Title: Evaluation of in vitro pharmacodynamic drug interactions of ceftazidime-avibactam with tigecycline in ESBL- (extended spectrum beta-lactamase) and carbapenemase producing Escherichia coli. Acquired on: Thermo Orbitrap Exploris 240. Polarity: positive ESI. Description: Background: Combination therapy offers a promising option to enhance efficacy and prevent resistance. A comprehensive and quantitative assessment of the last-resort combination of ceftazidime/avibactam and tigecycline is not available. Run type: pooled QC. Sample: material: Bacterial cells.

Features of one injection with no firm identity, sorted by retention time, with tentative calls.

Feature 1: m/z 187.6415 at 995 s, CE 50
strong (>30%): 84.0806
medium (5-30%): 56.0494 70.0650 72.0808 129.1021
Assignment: No annotation.

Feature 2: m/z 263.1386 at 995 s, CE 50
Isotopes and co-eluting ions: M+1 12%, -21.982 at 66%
strong (>30%): 70.0650 [C4H8N+] 228.4174
medium (5-30%): 86.0964 [C5H12N+]
weak (<5%): 52.6799 57.7596 82.3193 159.4734
Assignment: C14H19N2O3+; most likely C14H18N2O3 as [M+H]+. No structure assigned.

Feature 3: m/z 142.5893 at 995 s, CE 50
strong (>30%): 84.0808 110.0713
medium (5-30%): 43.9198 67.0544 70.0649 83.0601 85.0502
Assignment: Not annotated.

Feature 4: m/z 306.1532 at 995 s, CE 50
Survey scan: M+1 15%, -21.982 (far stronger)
strong (>30%): 169.0945 [C6H14N2NaO2+] 178.0588 [C6H9N3NaO2+] 306.1544 [precursor]
medium (5-30%): 133.8604
Assignment: Tentative composition C12H21N5NaO3+.

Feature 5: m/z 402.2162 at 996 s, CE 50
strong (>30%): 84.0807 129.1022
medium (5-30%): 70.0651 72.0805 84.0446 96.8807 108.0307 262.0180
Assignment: Formula candidates: C17H32N5O4S+ 0.55. The first would be C17H31N5O4S as [M+H]+. Under C17H32N5O4S+: peaks explained: 129.1022 C6H13N2O+, 84.0807 C5H10N+, 84.0446 C4H6NO+, 72.0805 C4H10N+, 70.0651 C4H8N+. The spectrum may be mixed.

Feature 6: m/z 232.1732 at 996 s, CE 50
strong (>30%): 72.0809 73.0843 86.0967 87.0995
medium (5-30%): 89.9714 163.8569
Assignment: The ion is C11H23N2O3+. What was isolated is the M+1 isotope of that ion.

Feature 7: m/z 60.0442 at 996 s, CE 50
strong (>30%): 43.0177 [C2H3O+] 60.0443 [precursor]
medium (5-30%): 42.0337 [C2H4N+]
weak (<5%): 55.0028
Assignment: The ion is C2H6NO+. Class: Carboximidic acids and derivatives. Possibly formed in the source.

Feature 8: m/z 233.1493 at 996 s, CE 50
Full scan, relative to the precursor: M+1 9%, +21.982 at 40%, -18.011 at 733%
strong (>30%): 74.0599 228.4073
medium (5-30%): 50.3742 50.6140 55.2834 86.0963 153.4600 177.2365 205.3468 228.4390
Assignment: C10H21N2O4+; most likely C10H20N2O4 as [M+H]+. No structure assigned. Much of the strong signal is not assigned to this ion.

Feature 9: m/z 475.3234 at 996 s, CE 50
strong (>30%): 84.0806 [C5H10N+] 129.1025 [C6H13N2O+] 228.4208
medium (5-30%): 80.2827 96.0099 105.7670 125.3483 135.4365
Assignment: Tentative composition C21H43N6O6+.

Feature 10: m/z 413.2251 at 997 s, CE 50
strong (>30%): 84.0806 [C5H10N+] 110.0712 [C5H8N3+]
medium (5-30%): 70.0651 [C4H8N+] 83.0604 [C4H7N2+] 93.0448 [C5H5N2+] 129.1020 [C6H13N2O+] 276.1613
Assignment: Tentative composition C16H29N8O5+. The spectrum may be mixed.

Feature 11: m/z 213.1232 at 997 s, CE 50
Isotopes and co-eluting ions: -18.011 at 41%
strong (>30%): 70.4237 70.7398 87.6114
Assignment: The ion is C10H17N2O3+. A better scan would help confirm this. Much of the strong signal is not assigned to this ion.

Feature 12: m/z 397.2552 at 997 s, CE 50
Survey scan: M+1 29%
strong (>30%): 84.0807 [C5H10N+] 110.0713 [C5H8N3+] 151.1617 156.0768 [C6H10N3O2+]
medium (5-30%): 53.9029 203.8360
Assignment: [M+H]+ of C18H32N6O4; a weak lead is CC(C)CC(NC(=O)C(N)CCCCN)C(=O)NC(Cc1cnc[nH]1)C(=O)O or something close to it. Class: Polypeptides.

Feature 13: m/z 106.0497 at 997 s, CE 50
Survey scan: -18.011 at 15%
strong (>30%): 60.0443 [C2H6NO+]
medium (5-30%): 42.0337 [C2H4N+] 63.0060 88.0395 [C3H6NO2+]
Assignment: [M+H]+ of C3H7NO3, probably SERINE, NC(CO)C(=O)O. Class: Carboxylic acids and derivatives.
Possible structures for C3H7NO3 [M+H]+ (probability): SERINE, NC(CO)C(=O)O, p=72%; not listed, p=28%

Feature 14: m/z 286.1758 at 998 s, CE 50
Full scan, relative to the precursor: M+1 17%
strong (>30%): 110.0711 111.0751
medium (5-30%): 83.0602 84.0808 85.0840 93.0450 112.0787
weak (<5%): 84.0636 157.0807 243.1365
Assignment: Fragments with one fitting formula: 110.0711 C5H8N3+, 93.0450 C5H5N2+, 84.0808 C5H10N+, 83.0602 C4H7N2+. Commonly read as 110.0711 (histidine immonium), though other structures fit.

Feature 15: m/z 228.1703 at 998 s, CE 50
strong (>30%): 55.0505 84.0809 [C5H10N+] 127.0865 [C6H11N2O+] 211.1448 [C11H19N2O2+]
Assignment: C11H22N3O2+; most likely C11H21N3O2 as [M+H]+. No structure assigned. The spectrum may be mixed.

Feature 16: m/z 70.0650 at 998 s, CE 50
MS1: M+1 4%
strong (>30%): 70.0650 [precursor]
weak (<5%): 43.0541 [C3H7+] 68.0493
Assignment: The ion is C4H8N+.

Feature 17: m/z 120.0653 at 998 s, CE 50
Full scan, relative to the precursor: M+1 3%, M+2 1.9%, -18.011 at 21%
strong (>30%): 56.0494 [C3H6N+] 74.0599 [C3H8NO+] 103.0541
medium (5-30%): 77.0383 91.0541 93.0697 102.0546 [C4H8NO2+]
weak (<5%): 57.0333 [C3H5O+] 84.0446 [C4H6NO+]
Assignment: The ion is C4H10NO3+. Class: Carboxylic acids and derivatives.

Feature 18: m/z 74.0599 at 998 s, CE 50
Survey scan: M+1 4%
strong (>30%): 56.0494 [C3H6N+] 57.0334 [C3H5O+] 74.0600 [precursor]
medium (5-30%): 42.1026 43.8594 44.7518 46.0651 [C2H8N+] 57.0699 63.0846 71.8462
Assignment: C3H8NO+; most likely C3H7NO as [M+H]+. No structure assigned.
Possible structures for C3H7NO [M+H]+ (probability): Aminoacetone, CC(=O)CN, p=39%; Propanamide, CCC(N)=O, p=9%; 2-aminoprop-2-en-1-ol, C=C(N)CO, p=3%; not listed, p=49%

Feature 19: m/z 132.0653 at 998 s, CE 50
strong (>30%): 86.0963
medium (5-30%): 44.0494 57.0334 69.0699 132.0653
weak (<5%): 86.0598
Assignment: The ion is C5H10NO3+. Much of the strong signal is not assigned to this ion. The spectrum may be mixed.

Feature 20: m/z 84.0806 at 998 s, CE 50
strong (>30%): 84.0806 [precursor]
medium (5-30%): 56.0494 [C3H6N+]
weak (<5%): 73.8513
Assignment: C5H10N+; most likely C5H9N as [M+H]+. No structure assigned. A better scan would help confirm this.
Possible structures for C5H9N [M+H]+ (probability): Pentanenitrile, CCCCC#N, p=35%; 2-Methylbutyronitrile, CCC(C)C#N, p=6%; 2-ethyl-3-methyl-2H-azirine, CCC1N=C1C, p=4%; not listed, p=55%

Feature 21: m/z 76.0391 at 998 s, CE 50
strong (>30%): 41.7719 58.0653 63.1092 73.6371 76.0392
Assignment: Tentative composition C2H6NO2+. A better scan would help confirm this. Much of the strong signal is not assigned to this ion.

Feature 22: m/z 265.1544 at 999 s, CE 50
strong (>30%): 72.0808 [C4H10N+] 84.0807 [C5H10N+] 112.1121 [C7H14N+] 120.0811 [C8H10N+]
medium (5-30%): 70.0652 [C4H8N+] 94.0655 [C6H8N+] 122.0954 [C8H12N+] 129.1384 [C7H17N2+] 137.1072 [C8H13N2+] 191.1549 [C12H19N2+]
Assignment: C14H21N2O3+; most likely C14H20N2O3 as [M+H]+. No structure assigned. The spectrum may be mixed.

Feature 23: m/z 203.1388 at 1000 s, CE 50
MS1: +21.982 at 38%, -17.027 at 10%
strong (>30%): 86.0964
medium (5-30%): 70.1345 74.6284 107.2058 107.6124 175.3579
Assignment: The ion is C9H19N2O3+. A better scan would help confirm this. Much of the strong signal is not assigned to this ion.

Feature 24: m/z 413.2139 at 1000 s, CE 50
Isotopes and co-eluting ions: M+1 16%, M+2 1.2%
strong (>30%): 84.0806 [C5H10N+] 110.0711 [C5H8N3+]
medium (5-30%): 83.0603 [C4H7N2+] 93.0446 [C5H5N2+] 129.1020 [C6H13N2O+] 276.1579
Assignment: [M+H]+ of C17H28N6O6; a weak lead is NCCCCC(NC(=O)C(N)Cc1cnc[nH]1)C(=O)NC(CCC(=O)O)C(=O)O or something close to it. Class: Polypeptides.
Possible structures for C17H28N6O6 [M+H]+ (probability): NCCCCC(NC(=O)C(N)Cc1cnc[nH]1)C(=O)NC(CCC(=O)O)C(=O)O, p=60%; not listed, p=40%

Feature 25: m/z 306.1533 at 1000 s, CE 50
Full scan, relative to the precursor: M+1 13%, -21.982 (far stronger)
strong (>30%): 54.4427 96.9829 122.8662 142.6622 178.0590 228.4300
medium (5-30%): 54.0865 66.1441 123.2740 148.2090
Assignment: The ion is C12H21N5NaO3+. Another ion of the same compound would help confirm this. Much of the strong signal is not assigned to this ion.
